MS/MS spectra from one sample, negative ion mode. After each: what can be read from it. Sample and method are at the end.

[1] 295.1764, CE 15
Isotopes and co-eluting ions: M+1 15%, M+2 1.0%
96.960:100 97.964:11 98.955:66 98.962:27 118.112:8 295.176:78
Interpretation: The ion is C14H29O4S-. The selected precursor is its M+2 isotope peak. Retention time: 12.0 min.

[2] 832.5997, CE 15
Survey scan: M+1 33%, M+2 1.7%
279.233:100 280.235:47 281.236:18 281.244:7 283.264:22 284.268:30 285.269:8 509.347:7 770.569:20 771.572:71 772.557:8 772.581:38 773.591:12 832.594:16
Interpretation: The ion is C45H85NO10P-. The selected precursor is its M+2 isotope peak. Retention time: 12.2 min.

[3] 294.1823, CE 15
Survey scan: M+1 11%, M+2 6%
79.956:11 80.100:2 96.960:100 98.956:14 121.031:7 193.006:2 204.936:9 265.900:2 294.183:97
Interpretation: Likely inorganic or metal-containing ion. Retention time: 12.3 min.

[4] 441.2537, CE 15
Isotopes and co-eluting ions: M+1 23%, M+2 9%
96.960:5[HO4S-] 122.977:1 184.177:1 438.199:1 441.253:100[precursor]
Interpretation: Best ion formula, uncertain: C20H41O8S-. Retention time: 12.6 min.
Ranked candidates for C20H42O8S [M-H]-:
0.33 CCCCCCCCCCCCOCCOCCOCCOCCOS(=O)(=O)O
0.05 1,1-bis(2-ethoxyethoxy)dodecyl hydrogen sulfate, CCCCCCCCCCCC(OCCOCC)(OCCOCC)OS(=O)(=O)O
0.04 CCCCCCCCCCOCCOCCOCCOCC(CC)OS(=O)(=O)O
0.03 CCCCCCCCOCCCOCCCOCCCOCCCOS(=O)(=O)O
0.55 other

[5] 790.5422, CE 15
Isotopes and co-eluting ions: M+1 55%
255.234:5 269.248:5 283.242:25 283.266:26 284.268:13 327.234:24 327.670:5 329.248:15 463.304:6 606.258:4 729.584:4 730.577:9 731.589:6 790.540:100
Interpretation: The ion is C45H77NO8P-. Retention time: 12.7 min.

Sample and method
Instrument: Waters SYNAPT G2-S
